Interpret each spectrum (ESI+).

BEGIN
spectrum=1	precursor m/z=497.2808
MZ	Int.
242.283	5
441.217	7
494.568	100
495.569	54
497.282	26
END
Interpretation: The ion is C28H43NaO4P+. Another ion of the same compound would help confirm this. Much of the strong signal is not assigned to this ion. It comes off at 8.4 min.

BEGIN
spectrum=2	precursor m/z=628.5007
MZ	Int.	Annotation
89.058	32
133.086	100	C6H13O3+
134.087	20
177.113	55	C8H17O4+
221.136	20
415.255	77	C18H39O10+
416.258	16
625.034	22
628.502	14	precursor
END
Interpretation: Likely formula C32H66O10 ([M+NH4]+, ion C32H70NO10+). A better scan would help confirm this. (p = 0.71). It comes off at 8.5 min.
Chance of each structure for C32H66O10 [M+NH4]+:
CCCCCCCCCCCCCCOCCOCCOCCOCCOCCOCCOCCOCCOCCO: 0.20
CCCCCCCCCCCCC(C)OCCOCCOCCOCCOCCOCCOCCOCCOCCO (in silico): 0.05
none of these: 0.75

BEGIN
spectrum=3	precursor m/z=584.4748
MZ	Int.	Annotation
89.061	45
133.087	100	C6H13O3+
177.112	31	C8H17O4+
265.168	18	C15H23NO3+•
371.194	14
371.232	56
372.232	15
END
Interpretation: Likely formula C30H62O9 ([M+NH4]+, ion C30H66NO9+). A better scan would help confirm this. (p = 0.78). It comes off at 8.5 min.
Chance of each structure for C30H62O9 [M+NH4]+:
CCCCCCCCCCCCCCOCCOCCOCCOCCOCCOCCOCCOCCO: 0.25
CCCCCCCCCCCCC(C)OCCOCCOCCOCCOCCOCCOCCOCCO (in silico): 0.04
none of these: 0.71

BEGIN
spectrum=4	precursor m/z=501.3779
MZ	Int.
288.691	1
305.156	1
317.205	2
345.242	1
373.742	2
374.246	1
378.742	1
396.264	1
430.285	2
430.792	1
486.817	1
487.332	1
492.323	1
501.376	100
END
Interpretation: Tentative composition C26H54NaO7+. Another ion of the same compound would help confirm this. It comes off at 8.5 min.

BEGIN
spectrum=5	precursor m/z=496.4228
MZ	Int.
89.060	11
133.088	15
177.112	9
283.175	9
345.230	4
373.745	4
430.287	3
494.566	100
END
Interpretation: Likely formula C26H54O7 ([M+NH4]+, ion C26H58NO7+). Much of the strong signal is not assigned to this ion. It comes off at 8.5 min.

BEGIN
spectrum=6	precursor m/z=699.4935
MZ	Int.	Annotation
95.085	4
109.102	6	C8H13+
135.116	8	C10H15+
137.136	4
149.134	5
155.009	4
183.042	14	C5H12O5P+
239.239	13
261.221	11	C18H29O+
263.239	6
313.275	18	C19H37O3+
314.272	4
317.251	4
337.277	4
573.490	100	C37H65O4+
574.490	34
575.504	46	C37H67O4+
576.508	13
END
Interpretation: [M+H]+ of C39H71O8P; a weak lead is CCC=CCC=CCC=CCCCCCCCC(=O)OC(COC(=O)CCCCCCCCCCCCCCC)COP(=O)(O)OCC or something close to it. Likely class: Glycerophospholipids. (p = 0.65). It comes off at 8.6 min.
Chance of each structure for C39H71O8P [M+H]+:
CCC=CCC=CCC=CCCCCCCCC(=O)OC(COC(=O)CCCCCCCCCCCCCCC)COP(=O)(O)OCC: 0.65
none of these: 0.35

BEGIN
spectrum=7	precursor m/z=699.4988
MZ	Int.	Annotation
95.086	8	C7H11+
107.084	4
109.100	7	C8H13+
121.102	5	C9H13+
127.017	4
135.118	7
163.152	4
183.043	16
239.236	8
261.221	16	C18H29O+
263.240	4
313.274	18	C19H37O3+
335.259	7	C21H35O3+
573.490	100	C37H65O4+
574.494	42
575.505	56	C37H67O4+
576.508	16
577.514	4
END
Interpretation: [M+H]+ of C39H71O8P; a weak lead is CCC=CCC=CCC=CCCCCCCCC(=O)OC(COC(=O)CCCCCCCCCCCCCCC)COP(=O)(O)OCC or something close to it. (p = 0.67). It comes off at 9.1 min.
Chance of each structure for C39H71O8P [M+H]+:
CCC=CCC=CCC=CCCCCCCCC(=O)OC(COC(=O)CCCCCCCCCCCCCCC)COP(=O)(O)OCC: 0.67
CCC=CCC=CCC=CCCCCCCCC(=O)OCC(COP(=O)(O)OCC)OC(=O)CCCCCCCCCCCCCCC (in silico): 0.04
none of these: 0.29

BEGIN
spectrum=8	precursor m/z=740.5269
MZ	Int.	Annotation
120.966	3
148.996	3
164.010	3
195.003	5
306.280	100	C20H36NO+
307.282	30
308.292	4
337.275	48	C21H37O3+
338.280	12
573.487	5	C37H65O4+
575.501	3
597.487	5
599.506	10	C39H67O4+
600.505	5
601.510	3
617.451	3
695.462	3
738.500	3
END
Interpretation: [M+H]+ of C41H74NO8P; a weak lead is LNAPE 18:2/N-18:2, CCCCCC=CCC=CCCCCCCCC(=O)NCCOP(=O)(O)OCC(O)COC(=O)CCCCCCCC=CCC=CCCCCC or something close to it. (p = 0.62). It comes off at 9.3 min.
Chance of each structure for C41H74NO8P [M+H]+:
LNAPE 18:2/N-18:2, CCCCCC=CCC=CCCCCCCCC(=O)NCCOP(=O)(O)OCC(O)COC(=O)CCCCCCCC=CCC=CCCCCC: 0.62
none of these: 0.38

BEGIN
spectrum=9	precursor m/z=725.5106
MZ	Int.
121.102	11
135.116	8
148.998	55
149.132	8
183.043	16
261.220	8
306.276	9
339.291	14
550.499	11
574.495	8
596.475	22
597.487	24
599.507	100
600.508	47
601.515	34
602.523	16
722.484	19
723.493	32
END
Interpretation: Tentative composition C41H74O8P+. It comes off at 9.5 min.

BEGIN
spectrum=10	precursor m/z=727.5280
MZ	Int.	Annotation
95.086	6	C7H11+
109.101	6	C8H13+
121.101	9	C9H13+
135.117	9	C10H15+
148.997	22
149.133	5	C11H17+
183.043	15	C5H12O5P+
261.223	12	C18H29O+
265.255	9
339.291	14	C21H39O3+
598.491	16
599.504	100	C39H67O4+
600.506	52
601.518	64	C39H69O4+
602.521	29
603.526	7
724.498	15
725.503	7
END
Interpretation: [M+H]+ of C41H75O8P; a weak lead is CCCCCC=CCC=CCCCCCCCC(=O)OC(COC(=O)CCCCCCCC=CCCCCCCCC)COP(=O)(O)OCC or something close to it. (p = 0.58). It comes off at 10.0 min.
Chance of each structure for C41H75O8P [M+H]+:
CCCCCC=CCC=CCCCCCCCC(=O)OC(COC(=O)CCCCCCCC=CCCCCCCCC)COP(=O)(O)OCC: 0.58
CCCCCC=CCC=CCCCCCCCCCC(=O)OC(COC(=O)CCCCCCCC=CCCCCCC)COP(=O)(O)OCC: 0.04
none of these: 0.38

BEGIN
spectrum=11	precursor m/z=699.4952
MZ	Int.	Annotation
109.101	9	C8H13+
121.103	9
155.010	6	C3H8O5P+
183.042	13	C5H12O5P+
239.237	12	C16H31O+
261.222	12	C18H29O+
263.236	11
313.274	18	C19H37O3+
317.247	6	C21H33O2+
335.258	7	C21H35O3+
337.273	8	C21H37O3+
571.469	9
573.489	100	C37H65O4+
574.492	48
575.503	60	C37H67O4+
576.507	19
599.504	29	C39H67O4+ (loss of H5O4P)
600.508	12
END
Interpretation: [M+H]+ of C39H71O8P; a weak lead is CCC=CCC=CCC=CCCCCCCCC(=O)OC(COC(=O)CCCCCCCCCCCCCCC)COP(=O)(O)OCC or something close to it. Likely class: Glycerophospholipids. (p = 0.66). It comes off at 10.2 min.
Chance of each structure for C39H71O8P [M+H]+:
CCC=CCC=CCC=CCCCCCCCC(=O)OC(COC(=O)CCCCCCCCCCCCCCC)COP(=O)(O)OCC: 0.66
CCC=CCC=CCC=CCCCCCCCC(=O)OCC(COP(=O)(O)OCC)OC(=O)CCCCCCCCCCCCCCC (in silico): 0.04
none of these: 0.30

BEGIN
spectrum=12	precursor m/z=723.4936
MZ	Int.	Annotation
121.101	8	C9H13+
148.998	58	C2H7NaO4P+
183.042	11
261.220	11	C16H30NaO+
335.259	10	C21H35O3+
337.271	10	C19H38NaO3+
573.490	11	C37H65O4+
574.492	7
595.471	28
596.472	10
597.487	100
598.493	44	C37H67NaO4+•
599.502	36	C37H68NaO4+
600.505	15
601.519	24	C37H70NaO4+
602.523	9
721.477	41
723.492	16	precursor
END
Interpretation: Tentative composition C39H73NaO8P+. Another ion of the same compound would help confirm this. (p = 0.64). It comes off at 10.3 min.

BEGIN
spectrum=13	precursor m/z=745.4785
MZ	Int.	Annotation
148.998	100	C2H7NaO4P+
184.073	19	C9H12O4+•
465.238	9	C23H39NaO6P+
467.253	15	C23H41NaO6P+
571.471	9
575.505	34	C37H67O4+
576.507	13
597.486	24
598.496	14
599.501	23	C37H68NaO4+
601.519	24
619.469	62
620.474	25
621.489	21
622.493	8
623.501	10	C39H68NaO4+
743.464	14
745.480	73	precursor
END
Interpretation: Likely formula C41H71O8P ([M+Na]+, ion C41H71NaO8P+). A better scan would help confirm this. (p = 0.88). It comes off at 10.4 min.
Chance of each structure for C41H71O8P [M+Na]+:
CCC=CCC=CCC=CCCCCCCCC(=O)OC(COC(=O)CCCCCCCC=CCC=CCCCCC)COP(=O)(O)OCC: 0.30
none of these: 0.70

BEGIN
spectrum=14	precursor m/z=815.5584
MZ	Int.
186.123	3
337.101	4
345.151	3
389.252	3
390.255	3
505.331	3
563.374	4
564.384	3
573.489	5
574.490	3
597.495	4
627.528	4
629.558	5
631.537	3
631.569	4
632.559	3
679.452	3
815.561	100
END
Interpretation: Tentative composition C48H80O8P+. Another ion of the same compound would help confirm this. It comes off at 10.4 min.

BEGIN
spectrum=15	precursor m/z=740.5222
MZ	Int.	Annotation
135.116	5
148.997	32
155.013	4
167.008	6
183.042	9	C5H12O5P+
195.001	7
261.221	8	C18H29O+
306.282	10
335.259	6	C21H35O3+
337.274	10	C21H37O3+
571.475	7
597.489	100	C39H65O4+
598.491	42
599.502	29	C39H67O4+
600.501	7	C38H66NO4+
601.518	8	C39H69O4+
619.471	37	C34H68O7P+
620.473	6
END
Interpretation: Tentative composition C41H75NO8P+. (p = 0.88). It comes off at 10.4 min.

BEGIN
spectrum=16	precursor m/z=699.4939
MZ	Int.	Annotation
95.086	10	C7H11+
109.101	9	C8H13+
135.116	8
148.998	12
183.042	22	C5H12O5P+
239.237	13	C16H31O+
261.222	11	C18H29O+
263.238	8	C18H31O+
313.275	24	C19H37O3+
571.473	37	C37H63O4+
572.473	17
573.488	100	C37H65O4+
574.491	48
575.504	71	C37H67O4+
576.509	29
599.503	18	C39H67O4+ (loss of H5O4P)
600.508	9
697.477	9
END
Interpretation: [M+H]+ of C39H71O8P; a weak lead is CCC=CCC=CCC=CCCCCCCCC(=O)OC(COC(=O)CCCCCCCCCCCCCCC)COP(=O)(O)OCC or something close to it. Likely class: Glycerophospholipids. (p = 0.64). It comes off at 10.7 min.
Chance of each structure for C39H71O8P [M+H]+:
CCC=CCC=CCC=CCCCCCCCC(=O)OC(COC(=O)CCCCCCCCCCCCCCC)COP(=O)(O)OCC: 0.64
CCC=CCC=CCC=CCCCCCCCC(=O)OCC(COP(=O)(O)OCC)OC(=O)CCCCCCCCCCCCCCC (in silico): 0.04
none of these: 0.32

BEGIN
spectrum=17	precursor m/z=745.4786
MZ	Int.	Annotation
148.998	100	C2H7NaO4P+
195.002	26	C3H9NaO6P+
465.240	8	C25H38O6P+
573.482	12
575.506	20	C37H67O4+
576.514	9
597.486	16
598.479	8
599.501	30	C37H68NaO4+
600.503	14
601.519	54
602.524	11
619.471	35
620.470	21
621.484	22	C39H66NaO4+
623.499	19	C39H68NaO4+
743.460	16
745.477	62	precursor
END
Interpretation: Likely formula C41H71O8P ([M+Na]+, ion C41H71NaO8P+). A better scan would help confirm this. (p = 0.84). It comes off at 10.9 min.
Chance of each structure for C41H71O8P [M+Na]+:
CCC=CCC=CCC=CCCCCCCCC(=O)OC(COC(=O)CCCCCCCC=CCC=CCCCCC)COP(=O)(O)OCC: 0.30
none of these: 0.70

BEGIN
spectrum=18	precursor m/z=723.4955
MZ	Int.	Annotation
148.998	95	C2H7NaO4P+
167.007	12
183.042	15
261.222	12	C18H29O+
335.263	12
551.505	16	C35H67O4+
573.488	21
575.500	14	C35H68NaO4+
595.471	44
596.469	16
597.487	100
598.493	42
599.501	36	C37H68NaO4+
600.507	17
601.515	36	C37H70NaO4+
602.520	10
721.478	60
723.495	41	precursor
END
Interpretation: [M+Na]+ of C39H73O8P; a weak lead is CCCCCC=CCC=CCCCCCCCC(=O)OCC(COP(=O)(O)OCC)OC(=O)CCCCCCCCCCCCCCC or something close to it. Likely class: Glycerophospholipids. Another ion of the same compound would help confirm this. (p = 0.52). It comes off at 11.0 min.

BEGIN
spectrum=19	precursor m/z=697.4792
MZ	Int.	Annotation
83.086	8	C6H11+
95.087	12
133.104	7
148.997	17	C2H7NaO4P+
155.009	7
183.042	15
261.221	12	C18H29O+
313.273	24	C19H37O3+
335.256	9	C19H36NaO3+
549.494	8
571.471	59	C35H64NaO4+
572.476	23
573.490	100
574.489	31
575.503	79	C35H68NaO4+
576.507	16
599.508	13
697.478	24	precursor
END
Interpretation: The ion is C37H71NaO8P+. A better scan would help confirm this. (p = 0.94). It comes off at 11.1 min.

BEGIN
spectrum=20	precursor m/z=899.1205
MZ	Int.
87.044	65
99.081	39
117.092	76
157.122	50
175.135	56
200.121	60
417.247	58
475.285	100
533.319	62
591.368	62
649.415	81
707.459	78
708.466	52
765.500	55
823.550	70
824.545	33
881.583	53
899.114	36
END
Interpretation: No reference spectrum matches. No formula scored well. Small ions: 117.092 C6H13O2+, 99.081 C6H11O+, 87.044 C4H7O2+. It comes off at 11.2 min.

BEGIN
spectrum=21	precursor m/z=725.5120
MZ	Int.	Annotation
95.086	7	C7H11+
109.102	5	C8H13+
123.116	5
148.998	25
183.042	8	C5H12O5P+
261.221	4	C18H29O+
263.238	11	C18H31O+
337.275	14	C21H37O3+
575.504	5	C37H67O4+
596.476	4
597.489	35
598.491	14
599.504	100	C39H67O4+
600.506	44
601.520	22	C39H69O4+
602.518	6
722.480	9
723.494	21
END
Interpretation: Likely formula C41H73O8P ([M+H]+, ion C41H74O8P+). (p = 0.88). It comes off at 11.2 min.
Chance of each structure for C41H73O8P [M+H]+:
CCCCCC=CCC=CCCCCCCCC(=O)OCC(COP(=O)(O)OCC)OC(=O)CCCCCCCC=CCC=CCCCCC: 0.30
CCC=CCC=CCC=CCCCCCCCCCC(=O)OC(COC(=O)CCCCCCCC=CCCCCCC)COP(=O)(O)OCC: 0.07
CCCCC=CCC=CCCCCCCCC(=O)OCC(COP(=O)(O)OCC)OC(=O)CCCCCCCC=CCC=CCCCCCC: 0.03
none of these: 0.60

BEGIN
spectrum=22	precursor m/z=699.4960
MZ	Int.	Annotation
109.103	9
121.100	13
135.118	13
148.997	19
183.041	20	C5H12O5P+
239.238	15	C16H31O+
261.223	9
263.240	9
313.274	26	C19H37O3+
337.273	12	C21H37O3+
571.469	50
572.473	15
573.489	98	C37H65O4+
574.492	57
575.502	100	C37H67O4+
576.505	31
599.505	10	C39H67O4+ (loss of H5O4P)
697.476	17
END
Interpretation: Tentative composition C39H72O8P+. Another ion of the same compound would help confirm this. (p = 0.89). It comes off at 11.2 min.

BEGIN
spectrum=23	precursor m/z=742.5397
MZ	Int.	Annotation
95.085	5	C7H11+
123.117	5	C9H15+
148.997	54
161.132	3
167.008	4
183.042	6	C5H12O5P+
195.005	3
263.238	12	C18H31O+
264.238	3
337.272	5
467.250	10
597.495	3
599.503	100	C39H67O4+
600.507	39
601.512	12
602.520	3
621.486	48	C34H70O7P+
622.494	3
END
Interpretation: [M+NH4]+ of C41H73O8P; a weak lead is CCCCCC=CCC=CCCCCCCCC(=O)OCC(COP(=O)(O)OCC)OC(=O)CCCCCCCC=CCC=CCCCCC or something close to it. (p = 0.63). It comes off at 11.3 min.
Chance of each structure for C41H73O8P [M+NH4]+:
CCCCCC=CCC=CCCCCCCCC(=O)OCC(COP(=O)(O)OCC)OC(=O)CCCCCCCC=CCC=CCCCCC: 0.63
CCCC=CCC=CCCCCCCCC(=O)OCC(COP(=O)(O)OCC)OC(=O)CCCCCCCCCC=CCC=CCCCCC: 0.03
none of these: 0.34

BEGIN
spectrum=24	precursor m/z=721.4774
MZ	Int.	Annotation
95.086	5	C7H11+
109.100	4
123.117	4	C9H15+
135.117	3
148.998	22	C2H7NaO4P+
183.042	6
245.227	3
263.238	10	C18H31O+
337.273	12
573.489	3
575.503	8
595.470	9
596.474	4
597.486	11	C37H66NaO4+
598.492	3
599.504	100	C37H68NaO4+
600.509	24
721.479	11	precursor
END
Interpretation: Likely formula C39H71O8P ([M+Na]+, ion C39H71NaO8P+). (p = 0.87). It comes off at 11.3 min.
Chance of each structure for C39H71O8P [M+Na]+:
CCC=CCC=CCC=CCCCCCCCC(=O)OC(COC(=O)CCCCCCCCCCCCCCC)COP(=O)(O)OCC: 0.30
CCCCCC=CCCCCCCCC(=O)OCC(COP(=O)(O)OCC)OC(=O)CCCCCCCC=CCC=CCCCCCC: 0.05
CCC=CCC=CCC=CCCCCCCCCCC(=O)OC(COC(=O)CCCCCCCCCCCCC)COP(=O)(O)OCC: 0.04
none of these: 0.61

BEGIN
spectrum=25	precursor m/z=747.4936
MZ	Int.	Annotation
109.102	2
123.119	3
148.998	100	C2H7NaO4P+
150.002	3
167.008	8	C2H9NaO5P+
263.238	6
467.256	16
468.262	4
599.504	31
600.507	14
601.515	8	C37H70NaO4+
621.486	69
622.489	29
623.495	9
624.498	3
639.494	4
745.478	3
747.495	80	precursor
END
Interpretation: [M+Na]+ of C41H73O8P; a weak lead is CCCCCC=CCC=CCCCCCCCC(=O)OCC(COP(=O)(O)OCC)OC(=O)CCCCCCCC=CCC=CCCCCC or something close to it. Likely class: Glycerophospholipids. (p = 0.52). It comes off at 11.4 min.
Chance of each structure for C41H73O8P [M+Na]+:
CCCCCC=CCC=CCCCCCCCC(=O)OCC(COP(=O)(O)OCC)OC(=O)CCCCCCCC=CCC=CCCCCC: 0.52
CCCC=CCC=CCCCCCCCC(=O)OCC(COP(=O)(O)OCC)OC(=O)CCCCCCCCCC=CCC=CCCCCC: 0.07
CCCCC=CCC=CCCCCCCCC(=O)OCC(COP(=O)(O)OCC)OC(=O)CCCCCCCC=CCC=CCCCCCC: 0.03
none of these: 0.38

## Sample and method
Source given for the study: food metagenome
MS platform: maXis
Method: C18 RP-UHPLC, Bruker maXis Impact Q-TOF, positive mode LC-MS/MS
Extract: ethanol
Material: food and beverage
Title: Global Foodomics dataset 3500
